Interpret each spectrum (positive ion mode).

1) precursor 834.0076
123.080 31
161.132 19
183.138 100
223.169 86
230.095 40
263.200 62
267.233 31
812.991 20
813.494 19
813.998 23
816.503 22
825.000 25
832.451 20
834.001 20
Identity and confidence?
Unknown. RT 13.2 min.

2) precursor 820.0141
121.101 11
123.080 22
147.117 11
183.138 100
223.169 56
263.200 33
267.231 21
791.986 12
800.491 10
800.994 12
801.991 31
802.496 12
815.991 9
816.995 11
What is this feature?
Small ions: 121.101 C9H13+. RT 13.2 min.

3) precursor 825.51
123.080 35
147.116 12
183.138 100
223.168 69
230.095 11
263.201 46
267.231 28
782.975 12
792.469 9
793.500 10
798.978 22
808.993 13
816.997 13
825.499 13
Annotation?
Unassigned. RT 13.0 min.

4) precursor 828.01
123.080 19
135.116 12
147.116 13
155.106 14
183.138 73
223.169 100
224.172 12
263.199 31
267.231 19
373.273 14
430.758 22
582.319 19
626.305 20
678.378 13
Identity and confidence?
Unknown. RT 13.2 min.

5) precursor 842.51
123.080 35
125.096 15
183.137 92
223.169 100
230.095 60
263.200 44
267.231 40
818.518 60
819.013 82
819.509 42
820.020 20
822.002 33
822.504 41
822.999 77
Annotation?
No annotation. RT 13.0 min.

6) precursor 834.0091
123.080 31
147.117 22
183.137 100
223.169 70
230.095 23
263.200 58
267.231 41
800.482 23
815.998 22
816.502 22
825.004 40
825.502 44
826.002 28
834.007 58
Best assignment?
Small ions: 147.117 C11H15+. RT 12.9 min.

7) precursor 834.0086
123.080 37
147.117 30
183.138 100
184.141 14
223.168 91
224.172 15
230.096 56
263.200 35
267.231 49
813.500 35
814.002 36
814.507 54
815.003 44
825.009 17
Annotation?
No annotation. RT 13.0 min.

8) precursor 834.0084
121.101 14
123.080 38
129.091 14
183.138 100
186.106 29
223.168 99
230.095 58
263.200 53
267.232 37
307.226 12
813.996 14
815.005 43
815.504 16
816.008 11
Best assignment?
Small ions: 121.101 C9H13+. RT 13.1 min.

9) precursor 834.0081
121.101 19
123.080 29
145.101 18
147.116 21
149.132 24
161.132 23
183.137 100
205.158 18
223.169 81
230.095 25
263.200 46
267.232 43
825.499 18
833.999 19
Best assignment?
Small ions: 149.132 C11H17+, 121.101 C9H13+. RT 13.2 min.

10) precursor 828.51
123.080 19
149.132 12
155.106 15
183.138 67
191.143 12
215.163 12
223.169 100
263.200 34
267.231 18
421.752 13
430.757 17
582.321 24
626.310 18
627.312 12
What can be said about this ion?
Small ions: 149.132 C11H17+. RT 13.2 min.

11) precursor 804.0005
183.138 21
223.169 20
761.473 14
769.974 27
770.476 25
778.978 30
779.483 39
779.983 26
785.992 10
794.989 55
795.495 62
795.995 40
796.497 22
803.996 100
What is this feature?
Not annotated. RT 13.2 min.

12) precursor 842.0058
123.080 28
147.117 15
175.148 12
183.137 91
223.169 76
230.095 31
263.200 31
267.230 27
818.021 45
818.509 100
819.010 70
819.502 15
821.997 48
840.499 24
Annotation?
Small ions: 147.117 C11H15+. RT 13.2 min.

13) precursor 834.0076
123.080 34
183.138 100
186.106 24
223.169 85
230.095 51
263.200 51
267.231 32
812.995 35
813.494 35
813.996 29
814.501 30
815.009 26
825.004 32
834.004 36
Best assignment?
No confident match or formula. RT 13.2 min.

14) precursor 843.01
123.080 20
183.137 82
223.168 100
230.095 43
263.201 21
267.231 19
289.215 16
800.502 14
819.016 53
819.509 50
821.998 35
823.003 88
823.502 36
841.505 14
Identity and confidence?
No annotation. RT 13.0 min.

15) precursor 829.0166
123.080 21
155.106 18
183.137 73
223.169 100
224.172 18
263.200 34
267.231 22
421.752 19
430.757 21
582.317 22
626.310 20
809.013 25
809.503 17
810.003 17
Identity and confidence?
Unknown. RT 13.2 min.

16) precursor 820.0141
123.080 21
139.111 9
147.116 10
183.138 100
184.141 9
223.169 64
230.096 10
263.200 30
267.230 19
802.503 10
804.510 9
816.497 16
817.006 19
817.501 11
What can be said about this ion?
Unknown. RT 13.2 min.

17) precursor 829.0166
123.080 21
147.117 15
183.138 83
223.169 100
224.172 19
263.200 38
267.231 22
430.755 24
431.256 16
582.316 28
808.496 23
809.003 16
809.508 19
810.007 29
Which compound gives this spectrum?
Small ions: 147.117 C11H15+. RT 13.2 min.

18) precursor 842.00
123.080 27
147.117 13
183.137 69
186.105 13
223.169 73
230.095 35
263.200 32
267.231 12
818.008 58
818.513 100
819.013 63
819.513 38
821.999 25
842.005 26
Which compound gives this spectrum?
No annotation. RT 13.0 min.

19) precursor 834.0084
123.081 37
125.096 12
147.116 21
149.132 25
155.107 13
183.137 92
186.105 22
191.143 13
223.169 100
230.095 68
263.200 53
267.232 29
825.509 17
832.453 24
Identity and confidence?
No confident match or formula. RT 13.1 min.

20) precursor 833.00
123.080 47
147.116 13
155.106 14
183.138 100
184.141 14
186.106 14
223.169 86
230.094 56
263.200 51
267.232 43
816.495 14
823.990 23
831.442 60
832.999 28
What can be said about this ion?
Not annotated. RT 13.1 min.

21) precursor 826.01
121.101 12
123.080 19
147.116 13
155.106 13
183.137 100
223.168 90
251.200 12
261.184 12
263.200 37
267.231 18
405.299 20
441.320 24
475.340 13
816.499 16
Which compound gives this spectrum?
Small ions: 121.101 C9H13+. RT 13.1 min.

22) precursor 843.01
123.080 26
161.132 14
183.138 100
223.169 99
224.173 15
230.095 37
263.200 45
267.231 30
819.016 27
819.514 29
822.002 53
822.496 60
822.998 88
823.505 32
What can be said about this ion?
Unassigned. RT 13.2 min.

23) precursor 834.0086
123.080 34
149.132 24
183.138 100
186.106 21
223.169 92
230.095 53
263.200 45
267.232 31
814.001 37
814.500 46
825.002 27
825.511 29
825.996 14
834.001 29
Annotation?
No confident match or formula. RT 13.0 min.

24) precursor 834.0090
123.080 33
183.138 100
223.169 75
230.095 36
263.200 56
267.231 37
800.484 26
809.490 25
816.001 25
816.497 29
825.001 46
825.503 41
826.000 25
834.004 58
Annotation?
No annotation. RT 13.0 min.

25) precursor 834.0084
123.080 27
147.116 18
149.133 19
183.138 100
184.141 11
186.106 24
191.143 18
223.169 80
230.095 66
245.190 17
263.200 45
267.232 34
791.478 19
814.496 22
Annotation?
Small ions: 149.133 C11H17+. RT 13.1 min.

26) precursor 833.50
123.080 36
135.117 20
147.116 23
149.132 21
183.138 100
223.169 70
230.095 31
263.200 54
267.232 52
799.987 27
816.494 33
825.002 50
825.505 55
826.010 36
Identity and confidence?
Small ions: 135.117 C10H15+. RT 13.0 min.

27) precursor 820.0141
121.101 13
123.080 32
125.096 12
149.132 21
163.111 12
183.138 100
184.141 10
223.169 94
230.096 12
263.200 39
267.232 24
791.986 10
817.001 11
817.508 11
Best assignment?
Small ions: 121.101 C9H13+. RT 13.2 min.

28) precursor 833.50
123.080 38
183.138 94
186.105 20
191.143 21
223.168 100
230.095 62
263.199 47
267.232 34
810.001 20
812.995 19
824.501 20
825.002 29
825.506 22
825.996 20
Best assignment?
No confident match or formula. RT 13.2 min.

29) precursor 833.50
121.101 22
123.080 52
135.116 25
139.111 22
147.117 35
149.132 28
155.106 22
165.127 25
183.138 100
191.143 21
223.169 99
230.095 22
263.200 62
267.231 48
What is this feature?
Unassigned. RT 13.2 min.

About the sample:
Sample origin: Theonella swinhoei
Instrument: Q Exactive
Preparation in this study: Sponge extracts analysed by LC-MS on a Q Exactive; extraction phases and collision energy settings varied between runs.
Data set: Theonella swinhoei (white chemotype)
